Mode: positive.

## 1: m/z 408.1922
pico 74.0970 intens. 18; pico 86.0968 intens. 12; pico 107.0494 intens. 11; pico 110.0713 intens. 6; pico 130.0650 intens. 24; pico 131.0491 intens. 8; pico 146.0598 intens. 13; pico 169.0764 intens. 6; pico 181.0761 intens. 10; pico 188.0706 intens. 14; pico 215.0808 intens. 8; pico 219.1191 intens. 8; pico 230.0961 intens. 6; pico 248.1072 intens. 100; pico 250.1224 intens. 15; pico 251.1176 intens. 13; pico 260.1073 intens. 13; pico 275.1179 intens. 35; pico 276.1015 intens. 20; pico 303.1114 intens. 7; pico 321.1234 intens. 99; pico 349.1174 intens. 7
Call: Likely formula C23H25N3O4 ([M+H]+, ion C23H26N3O4+). Confidence 0.81. Retention 3.8 min.
Peaks: 321.1234 C19H17N2O3+ (loss of C4H9NO); 275.1179 C18H15N2O+; 260.1073 C18H14NO+; 251.1176 C16H15N2O+; 250.1224 C17H16NO+; 248.1072 C17H14NO+; 230.0961 C17H12N+; 188.0706 C11H10NO2+; 181.0761 C12H9N2+; 169.0764 C11H9N2+; 146.0598 C9H8NO+; 131.0491 C9H7O+; 130.0650 C9H8N+; 110.0713 C5H8N3+; 107.0494 C7H7O+; 86.0968 C5H12N+; 74.0970 C4H12N+

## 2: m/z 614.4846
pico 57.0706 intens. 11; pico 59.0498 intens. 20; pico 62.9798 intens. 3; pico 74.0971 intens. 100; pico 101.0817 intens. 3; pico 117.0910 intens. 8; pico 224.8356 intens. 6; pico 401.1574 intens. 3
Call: By mass alone: 117.0910 C6H13O2+, 74.0971 C4H12N+. No formula scored well. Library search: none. Retention 3.8 min.

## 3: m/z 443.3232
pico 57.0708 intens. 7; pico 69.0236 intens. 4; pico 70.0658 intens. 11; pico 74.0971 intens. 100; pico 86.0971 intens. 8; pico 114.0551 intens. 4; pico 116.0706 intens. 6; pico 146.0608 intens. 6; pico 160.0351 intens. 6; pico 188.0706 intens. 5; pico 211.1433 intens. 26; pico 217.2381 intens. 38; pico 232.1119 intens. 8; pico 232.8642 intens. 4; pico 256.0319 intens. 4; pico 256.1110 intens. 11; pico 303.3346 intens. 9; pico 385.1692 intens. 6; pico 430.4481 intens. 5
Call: By mass alone: 116.0706 C5H10NO2+, 86.0971 C5H12N+, 74.0971 C4H12N+. No formula scored well. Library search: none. Retention 3.8 min.

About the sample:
Species: Bacillus subtilis
Treatment: asulam
Title: ChemProp2-Xenobiotic Metabolism
